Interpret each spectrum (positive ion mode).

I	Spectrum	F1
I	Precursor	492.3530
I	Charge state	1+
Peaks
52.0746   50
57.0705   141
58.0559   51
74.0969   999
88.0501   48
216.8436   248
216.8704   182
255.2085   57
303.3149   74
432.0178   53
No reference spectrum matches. Candidate ion formulas, none certain: C25H50NO8+ 0.22. Fragments with one fitting formula: 74.0969 C4H12N+, 57.0705 C4H9+. Observed at 9.6 min.

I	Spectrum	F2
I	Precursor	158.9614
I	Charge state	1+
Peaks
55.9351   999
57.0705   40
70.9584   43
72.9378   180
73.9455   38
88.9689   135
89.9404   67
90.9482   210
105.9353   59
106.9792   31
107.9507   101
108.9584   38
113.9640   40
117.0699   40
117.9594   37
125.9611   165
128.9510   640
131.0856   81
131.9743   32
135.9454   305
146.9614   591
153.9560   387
Likely inorganic or metal-containing ion. Estimated probability 0.80. Observed at 10.2 min.

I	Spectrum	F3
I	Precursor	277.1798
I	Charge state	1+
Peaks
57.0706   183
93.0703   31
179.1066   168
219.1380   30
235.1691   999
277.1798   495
Tentatively (2,6-ditert-butyl-4-formylphenyl) acetate, CC(=O)Oc1c(C(C)(C)C)cc(C=O)cc1C(C)(C)C or a related isomer (C17H24O3, [M+H]+). Estimated probability 0.51. Observed at 10.3 min.
Peaks: 57.0706: C4H9+; 179.1066: C11H15O2+; 235.1691: C15H23O2+; 277.1798: precursor
Ranked candidates for C17H24O3 [M+H]+: (2,6-ditert-butyl-4-formylphenyl) acetate, CC(=O)Oc1c(C(C)(C)C)cc(C=O)cc1C(C)(C)C (0.21); (2,4-ditert-butyl-6-formylphenyl) acetate, CC(=O)Oc1c(C=O)cc(C(C)(C)C)cc1C(C)(C)C (0.05); (3,6-ditert-butyl-2-formylphenyl) acetate, CC(=O)Oc1c(C(C)(C)C)ccc(C(C)(C)C)c1C=O (0.03); CC(=O)OC=C1C=C(C(C)(C)C)C(=O)C(C(C)(C)C)=C1 (0.03); something else (0.68)

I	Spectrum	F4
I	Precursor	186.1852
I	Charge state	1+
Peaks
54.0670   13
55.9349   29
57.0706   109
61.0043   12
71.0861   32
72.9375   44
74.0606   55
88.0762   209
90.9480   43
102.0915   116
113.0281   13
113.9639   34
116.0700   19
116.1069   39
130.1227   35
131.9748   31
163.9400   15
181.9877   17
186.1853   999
Tentatively undecanamide, CCCCCCCCCCC(N)=O or a related isomer (C11H23NO, [M+H]+). Estimated probability 0.61. Observed at 10.9 min.
Peaks: 57.0706: C4H9+; 71.0861: C5H11+; 74.0606: C3H8NO+; 88.0762: C4H10NO+; 102.0915: C5H12NO+; 116.1069: C6H14NO+; 130.1227: C7H16NO+; 186.1853: precursor
Ranked candidates for C11H23NO [M+H]+: undecanamide, CCCCCCCCCCC(N)=O (0.61); something else (0.39)

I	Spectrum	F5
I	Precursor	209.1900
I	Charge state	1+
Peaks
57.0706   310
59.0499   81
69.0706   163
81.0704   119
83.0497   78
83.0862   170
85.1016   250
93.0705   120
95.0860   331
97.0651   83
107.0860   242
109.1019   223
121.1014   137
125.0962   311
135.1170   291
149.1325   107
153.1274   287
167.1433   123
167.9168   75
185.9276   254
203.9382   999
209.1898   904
Likely formula C14H24O ([M+H]+, ion C14H25O+). Estimated probability 0.80. Observed at 10.6 min.
Peaks: 57.0706: C4H9+; 59.0499: C3H7O+; 69.0706: C5H9+; 81.0704: C6H9+; 83.0497: C5H7O+; 83.0862: C6H11+; 85.1016: C6H13+; 93.0705: C7H9+; 95.0860: C7H11+; 97.0651: C6H9O+; 107.0860: C8H11+; 109.1019: C8H13+; 121.1014: C9H13+; 125.0962: C8H13O+; 135.1170: C10H15+; 149.1325: C11H17+; 153.1274: C10H17O+; 167.1433: C11H19O+; 209.1898: precursor

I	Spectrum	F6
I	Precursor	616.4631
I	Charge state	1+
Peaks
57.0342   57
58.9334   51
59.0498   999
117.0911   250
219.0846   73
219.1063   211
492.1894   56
[M+NH4]+ of C30H62O11; best candidate, uncertain: PPG (10), CC(O)COC(C)COC(C)COC(C)COC(C)COC(C)COC(C)COC(C)COC(C)COC(C)CO. Likely class: Organooxygen compounds. Estimated probability 0.55. Observed at 10.0 min.
Peaks: 57.0342: C3H5O+; 59.0498: C3H7O+; 117.0911: C6H13O2+
Ranked candidates for C30H62O11 [M+NH4]+: PPG (10), CC(O)COC(C)COC(C)COC(C)COC(C)COC(C)COC(C)COC(C)COC(C)COC(C)CO (0.55); CC(O)COC(C)COC(C)COC(C)COC(C)COCC(C)OCC(C)OCC(C)OCC(C)OCC(C)O (0.09); something else (0.36)

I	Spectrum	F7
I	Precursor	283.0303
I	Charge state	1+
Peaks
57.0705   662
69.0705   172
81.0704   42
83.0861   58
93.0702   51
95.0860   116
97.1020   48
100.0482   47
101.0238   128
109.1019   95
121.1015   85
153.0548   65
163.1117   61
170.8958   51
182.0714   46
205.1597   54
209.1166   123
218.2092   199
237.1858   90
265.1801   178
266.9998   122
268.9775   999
Likely inorganic or metal-containing ion. A better scan would help confirm this. Estimated probability 0.78. Observed at 10.5 min.

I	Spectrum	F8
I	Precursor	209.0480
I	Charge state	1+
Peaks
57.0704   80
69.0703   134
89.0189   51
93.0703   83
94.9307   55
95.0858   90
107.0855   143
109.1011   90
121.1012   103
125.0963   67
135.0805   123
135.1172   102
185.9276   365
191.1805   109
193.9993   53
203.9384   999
Likely inorganic or metal-containing ion. Estimated probability 0.80. Observed at 10.8 min.

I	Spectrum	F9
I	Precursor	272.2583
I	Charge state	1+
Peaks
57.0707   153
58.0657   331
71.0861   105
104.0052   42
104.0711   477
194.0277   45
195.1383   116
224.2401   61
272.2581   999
Likely 2-(Dodecyldimethylammonio)acetate, CCCCCCCCCCCC[N+](C)(C)CC(=O)[O-] or a close isomer (C16H33NO2, [M+H]+). Likely class: Carboxylic acids and derivatives. Estimated probability 0.81. Observed at 9.8 min.
Peaks: 57.0707: C4H9+; 58.0657: C3H8N+; 71.0861: C5H11+; 104.0711: C4H10NO2+; 272.2581: precursor
Ranked candidates for C16H33NO2 [M+H]+: 2-(Dodecyldimethylammonio)acetate, CCCCCCCCCCCC[N+](C)(C)CC(=O)[O-] (0.81); something else (0.19)

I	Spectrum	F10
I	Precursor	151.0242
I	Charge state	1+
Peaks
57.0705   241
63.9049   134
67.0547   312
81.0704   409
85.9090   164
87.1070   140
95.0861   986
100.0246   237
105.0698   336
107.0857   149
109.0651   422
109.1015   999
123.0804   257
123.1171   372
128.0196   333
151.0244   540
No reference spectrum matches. No confident formula. Observed at 9.7 min.

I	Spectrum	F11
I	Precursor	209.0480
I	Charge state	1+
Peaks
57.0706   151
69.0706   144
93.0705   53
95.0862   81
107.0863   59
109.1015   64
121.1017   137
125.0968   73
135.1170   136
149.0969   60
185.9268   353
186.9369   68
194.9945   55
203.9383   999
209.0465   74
Likely inorganic or metal-containing ion. A better scan would help confirm this. Estimated probability 0.78. Observed at 9.7 min.

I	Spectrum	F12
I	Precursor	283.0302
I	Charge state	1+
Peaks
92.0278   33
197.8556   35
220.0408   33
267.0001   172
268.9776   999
Likely inorganic or metal-containing ion. Estimated probability 0.65. Observed at 9.5 min.

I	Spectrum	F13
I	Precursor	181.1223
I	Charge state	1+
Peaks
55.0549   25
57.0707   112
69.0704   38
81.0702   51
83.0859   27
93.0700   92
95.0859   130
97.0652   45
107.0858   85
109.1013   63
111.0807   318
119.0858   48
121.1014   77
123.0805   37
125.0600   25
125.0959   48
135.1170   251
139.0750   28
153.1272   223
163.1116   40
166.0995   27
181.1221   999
Likely formula C11H16O2 ([M+H]+, ion C11H17O2+). Estimated probability 0.86. Observed at 10.8 min.
Peaks: 55.0549: C4H7+; 57.0707: C4H9+; 69.0704: C5H9+; 81.0702: C6H9+; 83.0859: C6H11+; 93.0700: C7H9+; 95.0859: C7H11+; 97.0652: C6H9O+; 107.0858: C8H11+; 109.1013: C8H13+; 111.0807: C7H11O+; 119.0858: C9H11+; 121.1014: C9H13+; 123.0805: C8H11O+; 125.0600: C7H9O2+; 125.0959: C8H13O+; 135.1170: C10H15+; 139.0750: C8H11O2+; 153.1272: C10H17O+; 163.1116: C11H15O+; 181.1221: precursor

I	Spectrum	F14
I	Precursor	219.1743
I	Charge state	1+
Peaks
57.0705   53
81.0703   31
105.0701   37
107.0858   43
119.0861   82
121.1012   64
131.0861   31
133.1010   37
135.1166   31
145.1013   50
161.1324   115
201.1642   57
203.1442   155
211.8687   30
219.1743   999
[M+H-H2O]+ of C15H24O2; best candidate, uncertain: 3,5-Di-tert-butyl-4-hydroxybenzyl alcohol, CC(C)(C)c1cc(CO)cc(C(C)(C)C)c1O. Likely class: Benzene and substituted derivatives. Estimated probability 0.61. Observed at 10.4 min.
Peaks: 57.0705: C4H9+; 81.0703: C6H9+; 105.0701: C8H9+; 107.0858: C8H11+; 119.0861: C9H11+; 121.1012: C9H13+; 131.0861: C10H11+; 133.1010: C10H13+; 135.1166: C10H15+; 145.1013: C11H13+; 161.1324: C12H17+; 201.1642: C15H21+; 203.1442: C14H19O+; 219.1743: precursor
Ranked candidates for C15H24O2 [M+H-H2O]+: 3,5-Di-tert-butyl-4-hydroxybenzyl alcohol, CC(C)(C)c1cc(CO)cc(C(C)(C)C)c1O (0.61); 2,6-di-tert-butyl-4-methoxyphenol, COc1cc(C(C)(C)C)c(O)c(C(C)(C)C)c1 (0.03); something else (0.36)

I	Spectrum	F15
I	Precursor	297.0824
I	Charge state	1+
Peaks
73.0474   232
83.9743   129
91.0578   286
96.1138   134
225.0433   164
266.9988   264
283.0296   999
Reads as iron adduct ion (FeC10H25O4S+). Estimated probability 0.68. Observed at 9.7 min.

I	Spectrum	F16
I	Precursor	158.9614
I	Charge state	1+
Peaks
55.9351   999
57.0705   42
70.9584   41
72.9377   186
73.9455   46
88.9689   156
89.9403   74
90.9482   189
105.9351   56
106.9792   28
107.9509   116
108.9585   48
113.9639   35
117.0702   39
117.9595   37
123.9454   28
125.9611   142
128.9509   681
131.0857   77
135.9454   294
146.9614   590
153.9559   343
Likely inorganic or metal-containing ion. Estimated probability 0.80. Observed at 10.9 min.

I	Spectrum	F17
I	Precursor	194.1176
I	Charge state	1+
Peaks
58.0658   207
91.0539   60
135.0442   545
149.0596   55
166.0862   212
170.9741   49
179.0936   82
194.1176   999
Tentatively (4-carboxyphenyl)methyl-trimethylazanium, C[N+](C)(C)Cc1ccc(C(=O)O)cc1 or a related isomer (C11H16NO2, [M]+). Estimated probability 0.51. Observed at 10.8 min.
Peaks: 58.0658: C3H8N+; 91.0539: C7H7+; 135.0442: C8H7O2+; 149.0596: C9H9O2+; 166.0862: C9H12NO2+; 179.0936: C10H13NO2+•; 194.1176: precursor
Ranked candidates for C11H16NO2 [M]+: (4-carboxyphenyl)methyl-trimethylazanium, C[N+](C)(C)Cc1ccc(C(=O)O)cc1 (0.33); (3-carboxyphenyl)methyl-trimethylazanium, C[N+](C)(C)Cc1cccc(C(=O)O)c1 (0.06); something else (0.61)

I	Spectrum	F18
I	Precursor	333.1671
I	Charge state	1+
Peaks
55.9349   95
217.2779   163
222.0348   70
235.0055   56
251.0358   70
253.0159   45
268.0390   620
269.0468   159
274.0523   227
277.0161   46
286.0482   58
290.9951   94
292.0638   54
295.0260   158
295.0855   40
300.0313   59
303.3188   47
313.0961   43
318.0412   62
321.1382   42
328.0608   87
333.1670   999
Ion formula probably C17H26NaO5+. This ion alone may not settle the call. Some main peaks are unassigned, so the spectrum may be mixed. Observed at 10.3 min.

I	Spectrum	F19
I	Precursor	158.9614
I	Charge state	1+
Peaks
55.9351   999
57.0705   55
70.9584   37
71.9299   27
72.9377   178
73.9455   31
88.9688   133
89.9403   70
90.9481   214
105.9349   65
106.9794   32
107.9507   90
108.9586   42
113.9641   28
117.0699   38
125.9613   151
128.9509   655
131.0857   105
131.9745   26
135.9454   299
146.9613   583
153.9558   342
Likely inorganic or metal-containing ion. Estimated probability 0.80. Observed at 9.6 min.

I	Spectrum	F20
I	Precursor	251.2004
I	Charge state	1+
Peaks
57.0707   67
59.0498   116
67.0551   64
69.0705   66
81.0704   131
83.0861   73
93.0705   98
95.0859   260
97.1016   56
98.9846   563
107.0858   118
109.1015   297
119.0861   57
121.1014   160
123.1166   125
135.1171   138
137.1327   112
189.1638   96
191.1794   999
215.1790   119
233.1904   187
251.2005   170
[M+H]+ of C16H26O2; best candidate, uncertain: Sclareolide, CC1(C)CCCC2(C)C1CCC1(C)OC(=O)CC12. Likely class: Naphthofurans. Estimated probability 0.64. Observed at 10.7 min.
Peaks: 57.0707: C4H9+; 59.0498: C3H7O+; 67.0551: C5H7+; 69.0705: C5H9+; 81.0704: C6H9+; 83.0861: C6H11+; 93.0705: C7H9+; 95.0859: C7H11+; 97.1016: C7H13+; 107.0858: C8H11+; 109.1015: C8H13+; 119.0861: C9H11+; 121.1014: C9H13+; 123.1166: C9H15+; 135.1171: C10H15+; 137.1327: C10H17+; 189.1638: C14H21+; 191.1794: C14H23+; 215.1790: C16H23+; 233.1904: C16H25O+; 251.2005: precursor
Ranked candidates for C16H26O2 [M+H]+: Sclareolide, CC1(C)CCCC2(C)C1CCC1(C)OC(=O)CC12 (0.64); CC1CCC2C(C)(C)CCCC23OC(=O)CC13C (0.07); CC1CC2C(C)(C)CCCC2(C)C2CC(=O)OC12 (0.06); CC1CCC2C(C)(C)CCCC23CC(=O)OC13C (0.05); CC1CCCC2(C)C1CCC(C)C21CCC(=O)O1 (0.03); something else (0.15)

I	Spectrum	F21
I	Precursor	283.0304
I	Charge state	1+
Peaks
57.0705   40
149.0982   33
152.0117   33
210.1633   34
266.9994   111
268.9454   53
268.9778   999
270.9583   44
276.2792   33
Likely inorganic or metal-containing ion. Estimated probability 0.80. Observed at 10.0 min.

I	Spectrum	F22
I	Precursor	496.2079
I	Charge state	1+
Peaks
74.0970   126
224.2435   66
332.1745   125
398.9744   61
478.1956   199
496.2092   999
Ion formula probably C26H30N3O7+. A better scan would help confirm this. Observed at 10.0 min.

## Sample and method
Organism or sample type: Desmonostoc sp. PCC 7906
Instrument: Q Exactive HF
Sample metadata: extract: solid-phase extraction of supernatant; material: culture supernatant (SPE); method: C18 reverse phase, positive ESI, Q Exactive HF
Study: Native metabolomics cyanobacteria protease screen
